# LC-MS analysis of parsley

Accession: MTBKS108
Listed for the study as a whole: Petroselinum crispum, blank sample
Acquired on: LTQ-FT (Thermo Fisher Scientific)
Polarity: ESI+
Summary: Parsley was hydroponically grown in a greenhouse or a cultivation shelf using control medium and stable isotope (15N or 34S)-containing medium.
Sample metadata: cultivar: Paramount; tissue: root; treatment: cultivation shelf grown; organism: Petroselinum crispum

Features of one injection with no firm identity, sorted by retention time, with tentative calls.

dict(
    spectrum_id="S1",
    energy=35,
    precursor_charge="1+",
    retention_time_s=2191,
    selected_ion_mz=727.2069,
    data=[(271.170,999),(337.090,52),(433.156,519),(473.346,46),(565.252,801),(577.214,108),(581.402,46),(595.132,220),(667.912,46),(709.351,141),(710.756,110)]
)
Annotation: Best ion formula, uncertain: C32H39O19+. Confidence 0.54.
Annotated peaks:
271.170 C18H23O2+
433.156 C15H29O14+
595.132 C26H27O16+

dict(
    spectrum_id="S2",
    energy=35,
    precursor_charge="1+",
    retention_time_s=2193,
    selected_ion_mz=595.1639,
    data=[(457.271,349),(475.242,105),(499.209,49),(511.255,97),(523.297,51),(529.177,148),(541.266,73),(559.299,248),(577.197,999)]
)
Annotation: Best ion formula, uncertain: C27H31O15+. A better scan would help confirm this. Much of the strong signal is not assigned to this ion.

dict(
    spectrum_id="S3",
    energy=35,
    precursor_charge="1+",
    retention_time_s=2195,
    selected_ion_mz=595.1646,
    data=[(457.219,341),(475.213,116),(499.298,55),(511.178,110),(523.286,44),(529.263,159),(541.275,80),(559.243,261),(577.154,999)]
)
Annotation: Best ion formula, uncertain: C27H31O15+. A better scan would help confirm this. Confidence 0.70.
Structure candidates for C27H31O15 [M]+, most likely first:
0.15 Cyanidin-3-O-rutinoside, CC1OC(OCC2OC(Oc3cc4c(O)cc(O)cc4[o+]c3-c3ccc(O)c(O)c3)C(O)C(O)C2O)C(O)C(O)C1O
0.85 none of these
Annotated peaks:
577.154 C27H29O14+ (loss of H2O)

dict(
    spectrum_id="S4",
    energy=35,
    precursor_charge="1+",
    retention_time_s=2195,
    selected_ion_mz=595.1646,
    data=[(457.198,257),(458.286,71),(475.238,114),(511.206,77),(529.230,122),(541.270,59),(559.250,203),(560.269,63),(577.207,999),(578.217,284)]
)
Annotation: Best ion formula, uncertain: C27H31O15+. A better scan would help confirm this. Much of the strong signal is not assigned to this ion.

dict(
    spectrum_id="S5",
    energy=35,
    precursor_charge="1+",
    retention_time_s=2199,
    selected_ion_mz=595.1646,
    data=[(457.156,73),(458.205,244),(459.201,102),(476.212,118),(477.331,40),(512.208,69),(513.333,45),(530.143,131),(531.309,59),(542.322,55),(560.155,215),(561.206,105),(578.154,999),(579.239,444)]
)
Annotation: Best ion formula, uncertain: C27H31O15+. Much of the strong signal is not assigned to this ion.

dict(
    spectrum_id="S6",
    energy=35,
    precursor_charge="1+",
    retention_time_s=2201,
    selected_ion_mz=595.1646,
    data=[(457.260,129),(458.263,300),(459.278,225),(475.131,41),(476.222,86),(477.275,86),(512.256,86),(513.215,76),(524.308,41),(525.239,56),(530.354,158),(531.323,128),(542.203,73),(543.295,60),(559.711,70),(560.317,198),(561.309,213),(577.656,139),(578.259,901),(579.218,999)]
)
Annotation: Best ion formula, uncertain: C27H31O15+. Much of the strong signal is not assigned to this ion.

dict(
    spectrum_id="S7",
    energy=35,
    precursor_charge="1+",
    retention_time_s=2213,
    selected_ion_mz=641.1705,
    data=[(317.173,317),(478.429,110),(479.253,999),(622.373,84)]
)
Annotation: Best ion formula, uncertain: C28H33O17+. A better scan would help confirm this. Much of the strong signal is not assigned to this ion.

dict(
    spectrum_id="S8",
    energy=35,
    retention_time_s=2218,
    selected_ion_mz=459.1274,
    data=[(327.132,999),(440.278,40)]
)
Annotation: Tentative formulas, best first: C17H24N4O9P+ (66% of fragment height); C23H28BrN2O3+ (74% of fragment height). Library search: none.

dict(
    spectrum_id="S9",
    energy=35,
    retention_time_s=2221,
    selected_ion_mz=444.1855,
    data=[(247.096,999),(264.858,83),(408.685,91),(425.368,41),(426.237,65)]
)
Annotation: Tentative formulas, best first: C20H30NO10+ (37% of fragment height). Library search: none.

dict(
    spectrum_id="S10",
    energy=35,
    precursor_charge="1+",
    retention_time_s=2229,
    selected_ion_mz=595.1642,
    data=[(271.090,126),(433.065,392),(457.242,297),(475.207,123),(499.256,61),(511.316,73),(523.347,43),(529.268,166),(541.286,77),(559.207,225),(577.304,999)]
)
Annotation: Best ion formula, uncertain: C27H31O15+. A better scan would help confirm this. Much of the strong signal is not assigned to this ion.

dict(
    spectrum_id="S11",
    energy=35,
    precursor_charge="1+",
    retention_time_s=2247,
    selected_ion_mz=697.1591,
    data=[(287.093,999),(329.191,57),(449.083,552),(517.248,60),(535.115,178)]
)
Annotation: Likely formula C30H32O19 ([M+H]+, ion C30H33O19+). A better scan would help confirm this. Confidence 0.87.
Structure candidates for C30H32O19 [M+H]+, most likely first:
0.10 Kaempferol 3-(6''-malonylglucoside)-7-glucoside, O=C(O)CC(=O)OCC1OC(Oc2c(-c3ccc(O)cc3)oc3cc(OC4OC(CO)C(O)C(O)C4O)cc(O)c3c2=O)C(O)C(O)C1O
0.06 O=C(O)CC(=O)OCC1OC(Oc2c(-c3ccc(OC4OC(CO)C(O)C(O)C4O)cc3)oc3cc(O)cc(O)c3c2=O)C(O)C(O)C1O (in silico)
0.84 none of these
Annotated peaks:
287.093 C16H15O5+
329.191 C24H25O+

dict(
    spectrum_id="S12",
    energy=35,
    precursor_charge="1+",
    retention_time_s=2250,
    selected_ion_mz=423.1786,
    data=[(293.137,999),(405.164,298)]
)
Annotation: Tentative formulas, best first: C18H32O9P+ (42% of fragment height); C25H27O6+ (42% of fragment height). If right, neutral C18H31O9P, [M+H]+. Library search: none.

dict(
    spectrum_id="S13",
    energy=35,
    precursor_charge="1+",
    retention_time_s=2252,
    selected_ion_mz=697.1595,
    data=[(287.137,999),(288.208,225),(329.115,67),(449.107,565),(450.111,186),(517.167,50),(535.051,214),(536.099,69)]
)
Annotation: Ion formula C30H33O19+; adduct and structure open. A better scan would help confirm this. Much of the strong signal is not assigned to this ion.

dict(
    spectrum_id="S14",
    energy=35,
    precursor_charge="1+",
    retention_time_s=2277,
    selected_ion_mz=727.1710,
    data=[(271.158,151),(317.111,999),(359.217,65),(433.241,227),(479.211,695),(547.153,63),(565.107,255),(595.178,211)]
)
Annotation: Tentative formulas, best first: C25H36N4O19P+ (95% of fragment height). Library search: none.

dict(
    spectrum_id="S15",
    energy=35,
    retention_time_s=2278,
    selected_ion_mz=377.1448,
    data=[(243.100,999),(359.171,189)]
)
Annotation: [M+H]+ of C17H20N4O6; best candidate, uncertain: Riboflavin, Cc1cc2nc3c(=O)[nH]c(=O)nc-3n(CC(O)C(O)C(O)CO)c2cc1C. A better scan would help confirm this. Confidence 0.60.
Structure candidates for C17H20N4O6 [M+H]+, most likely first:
0.60 Riboflavin, Cc1cc2nc3c(=O)[nH]c(=O)nc-3n(CC(O)C(O)C(O)CO)c2cc1C
0.40 none of these
Annotated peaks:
243.100 C13H13N3O2+•
